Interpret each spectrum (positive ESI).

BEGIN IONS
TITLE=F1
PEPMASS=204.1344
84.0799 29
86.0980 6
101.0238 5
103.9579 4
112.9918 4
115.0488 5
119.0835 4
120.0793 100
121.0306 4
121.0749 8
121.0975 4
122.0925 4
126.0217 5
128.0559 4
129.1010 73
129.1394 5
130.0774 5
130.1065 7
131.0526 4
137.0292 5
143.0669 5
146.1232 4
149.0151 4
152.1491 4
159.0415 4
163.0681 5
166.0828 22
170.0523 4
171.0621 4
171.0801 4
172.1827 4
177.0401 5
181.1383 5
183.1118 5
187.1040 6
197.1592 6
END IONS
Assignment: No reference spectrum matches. Ranked ion formulas (unconfirmed): C8H18N3O3+, score 0.60. If right, neutral C8H17N3O3, [M+H]+. If C8H18N3O3+: fragment formulas: 129.1010 C6H13N2O+, 121.0975 C4H13N2O2+, 121.0749 C7H9N2+, 115.0488 C4H7N2O2+, 101.0238 C4H5O3+, 84.0799 C5H10N+. Precursor loses C2H5NO2 to 129.1010. Eluted at 2.4 min.

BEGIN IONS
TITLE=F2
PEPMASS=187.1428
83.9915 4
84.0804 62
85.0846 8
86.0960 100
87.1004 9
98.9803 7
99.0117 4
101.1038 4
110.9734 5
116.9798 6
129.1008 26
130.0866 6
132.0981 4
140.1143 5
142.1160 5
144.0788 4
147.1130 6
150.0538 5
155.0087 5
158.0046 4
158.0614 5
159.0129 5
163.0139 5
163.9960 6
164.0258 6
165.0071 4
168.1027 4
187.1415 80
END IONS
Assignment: C9H19N2O2+; most likely C9H18N2O2 as [M+H]+. No structure assigned. A better scan would help confirm this. Eluted at 2.3 min.
Peak assignments: 84.0804 = C5H10N+; 86.0960 = C5H12N+; 129.1008 = C6H13N2O+; 130.0866 = C6H12NO2+; 147.1130 = C6H15N2O2+; 187.1415 = precursor

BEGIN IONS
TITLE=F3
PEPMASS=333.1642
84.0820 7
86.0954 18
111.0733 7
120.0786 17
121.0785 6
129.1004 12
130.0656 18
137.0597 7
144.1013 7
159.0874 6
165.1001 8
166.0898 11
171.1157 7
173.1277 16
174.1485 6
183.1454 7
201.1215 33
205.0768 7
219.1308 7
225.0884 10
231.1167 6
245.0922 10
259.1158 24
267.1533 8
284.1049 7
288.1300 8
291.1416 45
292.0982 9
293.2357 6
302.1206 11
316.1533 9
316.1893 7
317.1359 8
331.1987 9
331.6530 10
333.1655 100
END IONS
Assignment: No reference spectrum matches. Ranked ion formulas (unconfirmed): C14H25N2O7+, score 0.21. Precursor loses CH5N to 302.1206, C5H8O4 to 201.1215. Small ions: 86.0954 C5H12N+. Possible markers: 86.0954 (leucine or isoleucine immonium). Eluted at 2.7 min.

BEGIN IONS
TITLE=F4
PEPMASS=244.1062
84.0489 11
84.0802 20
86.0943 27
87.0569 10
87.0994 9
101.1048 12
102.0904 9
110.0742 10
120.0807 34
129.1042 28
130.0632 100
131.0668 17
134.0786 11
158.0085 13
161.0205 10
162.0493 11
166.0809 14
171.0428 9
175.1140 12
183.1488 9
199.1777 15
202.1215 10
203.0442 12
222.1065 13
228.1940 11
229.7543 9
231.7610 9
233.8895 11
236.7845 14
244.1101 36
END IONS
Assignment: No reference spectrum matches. Ranked ion formulas (unconfirmed): C13H14N3O2+, score 0.30. Small ions: 86.0943 C5H12N+, 84.0802 C5H10N+. Possible markers: 86.0943 (leucine or isoleucine immonium), 84.0802 (lysine or pipecolate immonium). Eluted at 2.2 min.

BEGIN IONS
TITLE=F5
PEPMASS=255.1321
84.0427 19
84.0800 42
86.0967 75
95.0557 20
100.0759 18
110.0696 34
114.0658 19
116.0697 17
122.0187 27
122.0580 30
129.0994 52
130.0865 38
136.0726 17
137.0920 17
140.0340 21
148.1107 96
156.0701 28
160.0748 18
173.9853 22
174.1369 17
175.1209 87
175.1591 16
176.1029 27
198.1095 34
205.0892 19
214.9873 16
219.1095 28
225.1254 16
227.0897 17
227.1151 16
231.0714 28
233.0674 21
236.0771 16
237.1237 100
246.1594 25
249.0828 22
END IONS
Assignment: Likely pyrraline, NC(CCCCn1c(C=O)ccc1CO)C(=O)O (C12H18N2O4, [M+H]+). A better scan would help confirm this. Eluted at 1.8 min.
Peak assignments: 84.0427 = C4H6NO+; 84.0800 = C5H10N+; 86.0967 = C5H12N+; 100.0759 = C5H10NO+; 116.0697 = C5H10NO2+ from *CCCC(N)C(=O)O; 122.0580 = C7H8NO+; 129.0994 = C6H13N2O+; 130.0865 = C6H12NO2+; 137.0920 = C4H13N2O3+; 140.0340 = C6H6NO3+; 148.1107 = C10H14N+; 160.0748 = C10H10NO+; 175.1209 = C11H15N2+; 198.1095 = C10H16NO3+; 219.1095 = C12H15N2O2+; 237.1237 = C12H17N2O3+
Chance of each structure for C12H18N2O4 [M+H]+: pyrraline, NC(CCCCn1c(C=O)ccc1CO)C(=O)O: 0.73; something else: 0.27

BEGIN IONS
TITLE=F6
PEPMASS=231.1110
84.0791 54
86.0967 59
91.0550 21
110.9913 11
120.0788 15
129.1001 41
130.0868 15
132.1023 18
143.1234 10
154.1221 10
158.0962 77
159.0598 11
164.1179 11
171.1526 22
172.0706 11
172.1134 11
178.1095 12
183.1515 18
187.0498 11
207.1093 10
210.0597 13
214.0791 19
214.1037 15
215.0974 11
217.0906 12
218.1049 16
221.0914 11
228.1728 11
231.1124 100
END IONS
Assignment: The ion is C13H15N2O2+. A better scan would help confirm this. Eluted at 2.2 min.

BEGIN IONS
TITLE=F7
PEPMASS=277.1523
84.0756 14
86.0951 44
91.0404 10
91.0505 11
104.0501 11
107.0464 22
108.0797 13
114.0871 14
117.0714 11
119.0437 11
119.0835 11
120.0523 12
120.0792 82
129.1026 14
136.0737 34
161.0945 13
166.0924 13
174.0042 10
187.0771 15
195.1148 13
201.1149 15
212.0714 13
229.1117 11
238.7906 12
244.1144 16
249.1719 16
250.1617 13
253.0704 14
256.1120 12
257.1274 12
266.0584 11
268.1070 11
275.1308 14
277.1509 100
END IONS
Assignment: C15H21N2O3+; most likely C15H20N2O3 as [M+H]+. No structure assigned. A better scan would help confirm this. Eluted at 2.5 min.
Peak assignments: 86.0951 = C5H12N+; 91.0505 = C2H7N2O2+; 104.0501 = C7H6N+; 108.0797 = C7H10N+; 119.0437 = C3H7N2O3+; 119.0835 = C9H11+; 120.0792 = C8H10N+; 129.1026 = C6H13N2O+; 136.0737 = C8H10NO+; 161.0945 = C11H13O+; 277.1509 = precursor

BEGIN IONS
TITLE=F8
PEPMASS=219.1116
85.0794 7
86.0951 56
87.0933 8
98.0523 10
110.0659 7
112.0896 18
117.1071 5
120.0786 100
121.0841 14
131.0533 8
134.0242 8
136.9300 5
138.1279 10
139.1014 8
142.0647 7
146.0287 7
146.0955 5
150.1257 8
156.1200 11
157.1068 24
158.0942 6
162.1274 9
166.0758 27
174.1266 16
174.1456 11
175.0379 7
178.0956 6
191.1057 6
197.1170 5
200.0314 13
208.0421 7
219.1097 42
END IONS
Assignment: Best ion formula, uncertain: C12H15N2O2+. Eluted at 2.4 min.

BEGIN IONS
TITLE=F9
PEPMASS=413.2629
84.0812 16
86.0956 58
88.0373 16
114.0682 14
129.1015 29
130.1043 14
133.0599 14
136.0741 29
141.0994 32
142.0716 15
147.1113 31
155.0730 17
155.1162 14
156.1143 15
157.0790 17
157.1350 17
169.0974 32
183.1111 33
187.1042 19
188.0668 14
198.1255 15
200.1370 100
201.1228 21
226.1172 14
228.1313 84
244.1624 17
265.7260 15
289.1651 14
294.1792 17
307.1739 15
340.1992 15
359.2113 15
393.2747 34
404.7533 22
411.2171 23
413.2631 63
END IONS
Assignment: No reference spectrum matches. Ranked ion formulas (unconfirmed): C21H37N2O6+, score 0.09. Small ions: 88.0373 C3H6NO2+, 86.0956 C5H12N+, 84.0812 C5H10N+. Possible markers: 86.0956 (leucine or isoleucine immonium), 84.0812 (lysine or pipecolate immonium). Eluted at 2.8 min.

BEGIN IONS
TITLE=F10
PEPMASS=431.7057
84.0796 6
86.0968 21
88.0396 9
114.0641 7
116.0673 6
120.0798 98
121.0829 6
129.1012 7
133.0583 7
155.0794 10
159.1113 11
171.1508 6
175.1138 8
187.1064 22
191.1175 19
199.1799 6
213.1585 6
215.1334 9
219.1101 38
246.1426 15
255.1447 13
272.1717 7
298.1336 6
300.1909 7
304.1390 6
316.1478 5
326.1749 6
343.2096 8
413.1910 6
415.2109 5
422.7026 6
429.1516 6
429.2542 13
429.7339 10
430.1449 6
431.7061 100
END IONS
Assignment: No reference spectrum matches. Formula: undetermined. Small ions: 88.0396 C3H6NO2+, 86.0968 C5H12N+, 84.0796 C5H10N+. Possible markers: 86.0968 (leucine or isoleucine immonium). Eluted at 2.0 min.

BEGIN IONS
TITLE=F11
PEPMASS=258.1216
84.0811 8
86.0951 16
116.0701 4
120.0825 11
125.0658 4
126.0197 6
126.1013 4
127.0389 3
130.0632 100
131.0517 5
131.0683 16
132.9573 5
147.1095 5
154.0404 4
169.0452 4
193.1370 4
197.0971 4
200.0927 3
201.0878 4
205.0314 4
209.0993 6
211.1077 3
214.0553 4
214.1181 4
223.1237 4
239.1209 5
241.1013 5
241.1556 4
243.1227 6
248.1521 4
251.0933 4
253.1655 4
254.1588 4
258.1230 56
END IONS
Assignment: Best ion formula, uncertain: C14H16N3O2+. Eluted at 2.4 min.
Peak assignments: 84.0811 = C5H10N+; 130.0632 = C9H8N+; 258.1230 = precursor
Chance of each structure for C14H15N3O2 [M+H]+: Indolemycin, CN=C1N=C(O)C(C(C)c2c[nH]c3ccccc23)O1: 0.33; something else: 0.67

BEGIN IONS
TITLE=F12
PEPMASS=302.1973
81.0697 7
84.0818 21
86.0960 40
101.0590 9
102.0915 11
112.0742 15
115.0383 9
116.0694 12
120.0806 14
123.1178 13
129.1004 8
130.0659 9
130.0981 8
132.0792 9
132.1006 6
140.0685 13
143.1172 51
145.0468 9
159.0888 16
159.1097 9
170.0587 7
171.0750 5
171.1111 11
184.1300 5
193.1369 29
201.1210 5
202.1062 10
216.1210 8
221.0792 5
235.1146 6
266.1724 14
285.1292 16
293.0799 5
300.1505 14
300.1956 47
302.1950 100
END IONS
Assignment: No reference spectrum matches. Formula: undetermined. Small ions: 116.0694 C5H10NO2+, 86.0960 C5H12N+, 84.0818 C5H10N+, 81.0697 C6H9+. Possible markers: 86.0960 (leucine or isoleucine immonium), 84.0818 (lysine or pipecolate immonium). Eluted at 2.5 min.

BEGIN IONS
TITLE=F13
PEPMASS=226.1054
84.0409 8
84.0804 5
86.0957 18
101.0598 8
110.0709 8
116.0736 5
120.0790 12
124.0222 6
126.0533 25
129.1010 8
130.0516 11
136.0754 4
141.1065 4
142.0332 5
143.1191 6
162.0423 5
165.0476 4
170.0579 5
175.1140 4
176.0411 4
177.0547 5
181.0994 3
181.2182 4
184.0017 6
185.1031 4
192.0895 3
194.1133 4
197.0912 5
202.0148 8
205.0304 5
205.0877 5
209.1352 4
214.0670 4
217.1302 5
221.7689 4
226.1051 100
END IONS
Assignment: The ion is C11H16NO4+. A better scan would help confirm this. Eluted at 1.9 min.

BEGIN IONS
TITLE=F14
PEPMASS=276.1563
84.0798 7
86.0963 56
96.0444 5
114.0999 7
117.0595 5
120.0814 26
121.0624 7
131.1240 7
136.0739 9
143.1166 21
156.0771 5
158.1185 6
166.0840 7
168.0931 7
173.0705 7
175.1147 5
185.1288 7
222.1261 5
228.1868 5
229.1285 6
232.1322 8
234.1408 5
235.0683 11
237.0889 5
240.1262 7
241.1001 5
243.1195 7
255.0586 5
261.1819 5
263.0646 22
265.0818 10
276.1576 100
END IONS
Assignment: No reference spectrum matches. Formula: undetermined. Small ions: 114.0999 C5H12N3+, 86.0963 C5H12N+, 84.0798 C5H10N+. Possible markers: 86.0963 (leucine or isoleucine immonium). Eluted at 2.5 min.

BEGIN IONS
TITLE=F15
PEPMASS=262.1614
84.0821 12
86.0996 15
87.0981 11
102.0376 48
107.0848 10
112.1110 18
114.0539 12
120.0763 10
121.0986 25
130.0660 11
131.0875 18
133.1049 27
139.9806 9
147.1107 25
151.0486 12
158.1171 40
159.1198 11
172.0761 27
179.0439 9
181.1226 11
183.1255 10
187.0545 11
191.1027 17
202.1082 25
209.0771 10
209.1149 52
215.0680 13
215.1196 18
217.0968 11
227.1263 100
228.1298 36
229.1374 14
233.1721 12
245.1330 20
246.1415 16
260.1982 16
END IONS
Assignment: Best ion formula, uncertain: C12H24NO5+. A better scan would help confirm this. Eluted at 2.6 min.

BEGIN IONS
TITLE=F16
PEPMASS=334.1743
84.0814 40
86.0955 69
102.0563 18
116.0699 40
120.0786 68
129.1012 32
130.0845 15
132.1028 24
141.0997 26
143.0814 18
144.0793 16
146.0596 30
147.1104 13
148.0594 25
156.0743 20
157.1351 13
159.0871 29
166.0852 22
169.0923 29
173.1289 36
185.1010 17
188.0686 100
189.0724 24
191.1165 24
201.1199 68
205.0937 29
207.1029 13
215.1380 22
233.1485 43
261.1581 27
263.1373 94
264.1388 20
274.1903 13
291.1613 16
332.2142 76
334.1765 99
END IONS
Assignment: Best ion formula, uncertain: C17H24N3O4+. Eluted at 2.3 min.
Peak assignments: 84.0814 = C5H10N+; 86.0955 = C5H12N+; 116.0699 = C5H10NO2+; 120.0786 = C8H10N+; 129.1012 = C6H13N2O+; 130.0845 = C6H12NO2+; 141.0997 = C7H13N2O+; 143.0814 = C6H11N2O2+; 144.0793 = C10H10N+; 146.0596 = C9H8NO+; 147.1104 = C6H15N2O2+; 148.0594 = C5H10NO4+; 156.0743 = C6H10N3O2+; 166.0852 = C9H12NO2+; 173.1289 = C8H17N2O2+; 188.0686 = C11H10NO2+; 191.1165 = C11H15N2O+; 201.1199 = C9H17N2O3+; 205.0937 = C11H13N2O2+; 215.1380 = C10H19N2O3+; 261.1581 = C15H21N2O2+; 263.1373 = C14H19N2O3+; 334.1765 = precursor

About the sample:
Source: Mus musculus
Acquired on: maXis
Preparation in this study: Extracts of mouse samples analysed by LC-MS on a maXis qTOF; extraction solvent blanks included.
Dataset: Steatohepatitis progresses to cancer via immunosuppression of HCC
Tags: HCC, NAFLD, NASH
